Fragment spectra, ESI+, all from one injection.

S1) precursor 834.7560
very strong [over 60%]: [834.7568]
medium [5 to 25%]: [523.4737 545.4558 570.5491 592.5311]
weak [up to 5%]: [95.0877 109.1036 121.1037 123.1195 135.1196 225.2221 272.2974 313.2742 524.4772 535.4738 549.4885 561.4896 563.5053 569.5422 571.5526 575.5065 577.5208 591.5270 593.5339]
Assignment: Tentative composition C52H100NO6+. A better scan would help confirm this. (p = 0.77). Retention time: 27.7 min.

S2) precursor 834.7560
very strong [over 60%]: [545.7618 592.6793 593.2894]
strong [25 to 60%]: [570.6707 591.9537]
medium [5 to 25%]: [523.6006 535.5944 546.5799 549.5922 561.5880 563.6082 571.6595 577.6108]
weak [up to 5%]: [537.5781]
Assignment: Tentative composition C52H100NO6+. Retention time: 27.7 min.

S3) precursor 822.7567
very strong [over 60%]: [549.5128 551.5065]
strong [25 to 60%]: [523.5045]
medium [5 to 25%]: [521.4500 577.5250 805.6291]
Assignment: Tentative composition C51H100NO6+. A better scan would help confirm this. Retention time: 27.9 min.

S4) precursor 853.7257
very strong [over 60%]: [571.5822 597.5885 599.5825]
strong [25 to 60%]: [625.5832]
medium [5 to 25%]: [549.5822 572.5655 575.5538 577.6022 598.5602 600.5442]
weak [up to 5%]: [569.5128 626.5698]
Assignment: Ion formula C53H98NaO6+; adduct and structure open. A better scan would help confirm this. Retention time: 27.8 min.

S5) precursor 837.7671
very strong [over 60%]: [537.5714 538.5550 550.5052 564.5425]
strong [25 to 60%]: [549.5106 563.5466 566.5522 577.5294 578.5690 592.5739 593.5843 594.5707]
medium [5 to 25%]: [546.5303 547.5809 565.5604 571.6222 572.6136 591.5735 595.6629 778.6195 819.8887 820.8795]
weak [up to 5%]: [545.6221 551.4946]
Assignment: Tentative composition C51H101N2O6+. Another ion of the same compound would help confirm this. Retention time: 27.9 min.

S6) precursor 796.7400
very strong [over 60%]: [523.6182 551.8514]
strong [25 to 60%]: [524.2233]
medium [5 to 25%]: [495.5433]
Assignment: Tentative composition C49H98NO6+. A better scan would help confirm this. Some main peaks are unassigned, so the spectrum may be mixed. Retention time: 27.8 min.

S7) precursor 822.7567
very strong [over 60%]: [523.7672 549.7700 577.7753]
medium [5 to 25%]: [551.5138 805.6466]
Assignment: Ion formula C51H100NO6+; adduct and structure open. A better scan would help confirm this. Some main peaks are unassigned, so the spectrum may be mixed. Retention time: 27.8 min.

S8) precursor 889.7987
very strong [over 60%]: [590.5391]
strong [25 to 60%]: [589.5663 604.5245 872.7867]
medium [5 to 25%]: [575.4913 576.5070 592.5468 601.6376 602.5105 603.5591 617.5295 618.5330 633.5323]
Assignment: Tentative composition C55H105N2O6+. Another ion of the same compound would help confirm this. (p = 0.66). Retention time: 27.9 min.

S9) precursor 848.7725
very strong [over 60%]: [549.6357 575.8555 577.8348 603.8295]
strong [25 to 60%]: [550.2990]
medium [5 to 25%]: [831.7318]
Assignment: Tentative composition C53H102NO6+. A better scan would help confirm this. Some main peaks are unassigned, so the spectrum may be mixed. Retention time: 27.7 min.

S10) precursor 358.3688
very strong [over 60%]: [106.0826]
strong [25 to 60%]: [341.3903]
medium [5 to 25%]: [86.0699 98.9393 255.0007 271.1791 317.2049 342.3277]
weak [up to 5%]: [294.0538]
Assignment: Tentative composition C22H48NO2+. Retention time: 27.7 min.

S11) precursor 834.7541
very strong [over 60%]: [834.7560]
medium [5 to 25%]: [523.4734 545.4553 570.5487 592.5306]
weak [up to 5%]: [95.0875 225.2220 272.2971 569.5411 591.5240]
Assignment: Tentative composition C52H100NO6+. A better scan would help confirm this. (p = 0.69). Retention time: 27.8 min.

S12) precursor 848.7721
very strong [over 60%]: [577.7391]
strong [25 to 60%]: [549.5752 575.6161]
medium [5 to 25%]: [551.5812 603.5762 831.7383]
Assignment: Tentative composition C53H102NO6+. Retention time: 27.9 min.

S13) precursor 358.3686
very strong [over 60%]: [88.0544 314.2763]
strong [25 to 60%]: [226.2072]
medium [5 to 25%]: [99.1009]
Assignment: Tentative composition C22H48NO2+. Retention time: 27.9 min.

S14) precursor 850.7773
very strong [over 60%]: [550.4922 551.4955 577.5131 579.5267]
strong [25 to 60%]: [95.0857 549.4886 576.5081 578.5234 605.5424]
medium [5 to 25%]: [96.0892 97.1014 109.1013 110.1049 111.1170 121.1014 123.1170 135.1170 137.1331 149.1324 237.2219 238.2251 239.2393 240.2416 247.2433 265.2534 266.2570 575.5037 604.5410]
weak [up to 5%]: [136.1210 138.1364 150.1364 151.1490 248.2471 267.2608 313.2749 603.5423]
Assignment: Ion formula C53H102NO6+; adduct and structure open. The selected precursor is its M+2 isotope peak. Retention time: 27.8 min.

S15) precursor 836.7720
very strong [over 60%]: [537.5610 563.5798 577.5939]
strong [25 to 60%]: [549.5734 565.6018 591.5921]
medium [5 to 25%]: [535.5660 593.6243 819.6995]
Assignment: Ion formula C52H102NO6+; adduct and structure open. A better scan would help confirm this. Retention time: 27.9 min.

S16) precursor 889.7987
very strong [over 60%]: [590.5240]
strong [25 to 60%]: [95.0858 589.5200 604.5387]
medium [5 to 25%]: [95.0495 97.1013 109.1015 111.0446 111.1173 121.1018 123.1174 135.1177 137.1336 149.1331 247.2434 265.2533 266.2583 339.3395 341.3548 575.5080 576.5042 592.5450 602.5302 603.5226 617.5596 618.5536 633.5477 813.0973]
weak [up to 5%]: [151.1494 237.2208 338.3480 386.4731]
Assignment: Tentative composition C55H105N2O6+. Another ion of the same compound would help confirm this. (p = 0.71). Retention time: 27.9 min.

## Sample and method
Species: Homo sapiens
Mass spectrometer: LTQ Orbitrap Velos
Material: cells
Time: 48 h
Treatment: viral protein E plasmid
Strain: HEK293T
Project: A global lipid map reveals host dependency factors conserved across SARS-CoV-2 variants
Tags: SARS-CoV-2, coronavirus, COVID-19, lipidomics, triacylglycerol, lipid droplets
